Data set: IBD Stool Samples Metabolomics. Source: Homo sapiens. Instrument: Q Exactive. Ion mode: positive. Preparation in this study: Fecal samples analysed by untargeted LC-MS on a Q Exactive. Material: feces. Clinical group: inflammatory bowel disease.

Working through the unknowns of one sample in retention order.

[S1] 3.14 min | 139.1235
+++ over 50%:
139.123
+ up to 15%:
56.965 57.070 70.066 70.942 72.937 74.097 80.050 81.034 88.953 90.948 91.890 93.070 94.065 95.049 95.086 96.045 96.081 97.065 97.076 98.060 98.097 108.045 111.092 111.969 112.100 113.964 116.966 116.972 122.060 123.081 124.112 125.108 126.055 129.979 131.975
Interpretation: Tentative composition C8H15N2+. This scan alone may not settle the call.

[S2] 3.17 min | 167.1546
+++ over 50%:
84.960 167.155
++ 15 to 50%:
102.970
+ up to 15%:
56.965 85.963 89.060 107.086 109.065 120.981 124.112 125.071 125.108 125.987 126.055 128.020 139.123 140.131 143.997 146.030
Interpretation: Tentative composition C10H19N2+. This spectrum alone may not be enough to confirm it. Some main peaks are unassigned, so the spectrum may be mixed.

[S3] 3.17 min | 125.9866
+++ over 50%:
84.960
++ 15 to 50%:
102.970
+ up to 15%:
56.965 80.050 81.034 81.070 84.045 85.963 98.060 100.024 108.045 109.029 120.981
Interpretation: Probably not a sample metabolite as such: calcium adduct ion, CaC3H4NO2+.

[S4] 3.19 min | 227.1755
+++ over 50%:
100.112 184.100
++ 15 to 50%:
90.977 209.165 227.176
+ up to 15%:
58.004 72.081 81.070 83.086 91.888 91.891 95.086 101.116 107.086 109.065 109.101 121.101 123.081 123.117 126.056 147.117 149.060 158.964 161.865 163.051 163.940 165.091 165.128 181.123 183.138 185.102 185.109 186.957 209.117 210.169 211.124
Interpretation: Tentative composition C12H23N2O2+. Some main peaks are unassigned, so the spectrum may be mixed.

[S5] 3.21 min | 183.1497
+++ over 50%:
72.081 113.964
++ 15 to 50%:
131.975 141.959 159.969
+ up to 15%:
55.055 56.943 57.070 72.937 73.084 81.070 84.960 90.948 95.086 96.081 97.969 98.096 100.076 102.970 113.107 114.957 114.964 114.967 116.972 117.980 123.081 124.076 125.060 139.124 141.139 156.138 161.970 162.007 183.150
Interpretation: Likely formula C10H18N2O ([M+H]+, ion C10H19N2O+). Some main peaks are unassigned, so the spectrum may be mixed.

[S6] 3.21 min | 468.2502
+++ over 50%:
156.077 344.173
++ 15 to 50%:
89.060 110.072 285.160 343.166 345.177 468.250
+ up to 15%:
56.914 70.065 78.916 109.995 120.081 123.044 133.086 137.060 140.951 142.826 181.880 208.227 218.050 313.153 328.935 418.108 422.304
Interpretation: Tentative composition C26H34N3O5+. This scan alone may not settle the call.
Fragment ions: 468.250 C26H34N3O5+ precursor | 344.173 C19H24N2O4+• | 343.166 C19H23N2O4+ | 285.160 C17H21N2O2+ | 156.077 C6H10N3O2+ | 137.060 C8H9O2+ | 123.044 C7H7O2+ | 120.081 C8H10N+ | 110.072 C5H8N3+ | 70.065 C4H8N+

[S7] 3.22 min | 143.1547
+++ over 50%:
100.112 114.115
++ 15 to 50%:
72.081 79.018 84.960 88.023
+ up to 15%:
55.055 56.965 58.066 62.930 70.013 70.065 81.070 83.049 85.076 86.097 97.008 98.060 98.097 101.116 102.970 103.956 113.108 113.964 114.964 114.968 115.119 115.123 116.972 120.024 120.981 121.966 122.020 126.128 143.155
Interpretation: Likely formula C8H18N2 ([M+H]+, ion C8H19N2+).
Fragment ions: 143.155 C8H19N2+ precursor | 113.108 C6H13N2+ (C2H6 lost) | 100.112 C6H14N+ (C2H5N lost) | 98.097 C6H12N+ (C2H7N lost) | 85.076 C4H9N2+ (C4H10 lost) | 72.081 C4H10N+ (C4H9N lost)

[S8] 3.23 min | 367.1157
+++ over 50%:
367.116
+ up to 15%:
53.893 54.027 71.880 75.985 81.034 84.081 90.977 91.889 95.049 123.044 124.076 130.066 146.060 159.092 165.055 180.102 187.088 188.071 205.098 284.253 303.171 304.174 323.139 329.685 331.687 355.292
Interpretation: Ion formula C19H20NaO6+; adduct and structure open. Another ion of the same compound would help confirm this.

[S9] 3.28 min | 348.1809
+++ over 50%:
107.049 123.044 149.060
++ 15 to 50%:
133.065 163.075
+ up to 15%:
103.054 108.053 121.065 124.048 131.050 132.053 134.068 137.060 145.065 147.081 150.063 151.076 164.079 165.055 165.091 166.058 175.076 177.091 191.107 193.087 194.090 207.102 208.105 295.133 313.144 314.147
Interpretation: [M+NH4]+ of C19H22O5; a weak lead is O=C(CCc1ccc(O)c(O)c1)CC(O)CCc1ccc(O)cc1 or something close to it. Likely class: Diarylheptanoids.
Structure candidates for C19H22O5 [M+NH4]+, most likely first: O=C(CCc1ccc(O)c(O)c1)CC(O)CCc1ccc(O)cc1: 25% | O=C(CCc1ccc(O)c(O)c1)CCC(O)Cc1ccc(O)cc1 (in silico): 3% | other: 72%
Fragment ions: 313.144 C19H21O4+ (H2O + NH3 lost) | 207.102 C12H15O3+ | 193.087 C11H13O3+ | 165.055 C9H9O3+ | 163.075 C10H11O2+ | 149.060 C9H9O2+ | 133.065 C9H9O+ | 131.050 C9H7O+ | 123.044 C7H7O2+ | 107.049 C7H7O+

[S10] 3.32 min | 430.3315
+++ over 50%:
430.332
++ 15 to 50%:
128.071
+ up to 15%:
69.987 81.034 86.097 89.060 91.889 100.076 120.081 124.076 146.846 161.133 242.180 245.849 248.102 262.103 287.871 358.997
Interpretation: Tentative composition C27H44NO3+.
Fragment ions: 430.332 C27H44NO3+ precursor | 161.133 C12H17+ | 128.071 C6H10NO2+ | 124.076 C7H10NO+ | 120.081 C8H10N+ | 100.076 C5H10NO+ | 86.097 C5H12N+ | 81.034 C5H5O+

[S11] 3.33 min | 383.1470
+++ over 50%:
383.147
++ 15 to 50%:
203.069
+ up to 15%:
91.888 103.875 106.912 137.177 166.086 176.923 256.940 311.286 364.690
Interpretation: Tentative composition C20H24NaO6+.

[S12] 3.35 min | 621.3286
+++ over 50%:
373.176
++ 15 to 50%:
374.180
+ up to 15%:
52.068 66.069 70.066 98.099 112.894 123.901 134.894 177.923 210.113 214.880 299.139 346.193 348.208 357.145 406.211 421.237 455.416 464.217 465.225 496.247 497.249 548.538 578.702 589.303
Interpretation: Tentative composition C34H45N4O7+.
Fragment ions: 589.303 C33H41N4O6+ (CH4O lost) | 373.176 C20H25N2O5+ | 357.145 C19H21N2O5+ | 346.193 C22H24N3O+ | 299.139 C17H19N2O3+ | 210.113 C11H16NO3+

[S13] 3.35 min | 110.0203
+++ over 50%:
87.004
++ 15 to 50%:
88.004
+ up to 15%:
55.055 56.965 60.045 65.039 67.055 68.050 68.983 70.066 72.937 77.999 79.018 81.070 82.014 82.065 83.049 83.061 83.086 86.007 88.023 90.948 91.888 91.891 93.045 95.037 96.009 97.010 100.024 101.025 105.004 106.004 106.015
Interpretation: Probably not a sample metabolite as such: magnesium adduct ion, MgC2H4N3O+.

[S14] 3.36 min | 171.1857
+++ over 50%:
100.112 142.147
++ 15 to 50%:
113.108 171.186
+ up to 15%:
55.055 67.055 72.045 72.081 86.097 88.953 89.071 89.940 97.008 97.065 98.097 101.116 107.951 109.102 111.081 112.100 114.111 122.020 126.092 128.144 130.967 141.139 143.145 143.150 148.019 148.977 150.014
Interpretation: Likely formula C10H22N2 ([M+H]+, ion C10H23N2+).
Structure candidates for C10H22N2 [M+H]+, most likely first: N,N,N',N'-tetraethylethene-1,2-diamine, CCN(C=CN(CC)CC)CC: 17% | other: 83%
Fragment ions: 171.186 C10H23N2+ precursor | 128.144 C8H18N+ (C2H5N lost) | 113.108 C6H13N2+ (C4H10 lost) | 100.112 C6H14N+ (C4H9N lost) | 86.097 C5H12N+ (C5H11N lost) | 72.081 C4H10N+ (C6H13N lost)

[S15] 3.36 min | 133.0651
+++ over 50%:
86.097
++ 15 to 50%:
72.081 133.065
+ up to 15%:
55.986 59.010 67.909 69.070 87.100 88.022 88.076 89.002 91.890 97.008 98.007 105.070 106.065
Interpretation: Precursor loses CO to 105.070. By mass alone: 105.070 C8H9+, 86.097 C5H12N+, 72.081 C4H10N+. Commonly read as 86.097 (leucine or isoleucine immonium), though other structures fit. Formula: undetermined. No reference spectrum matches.
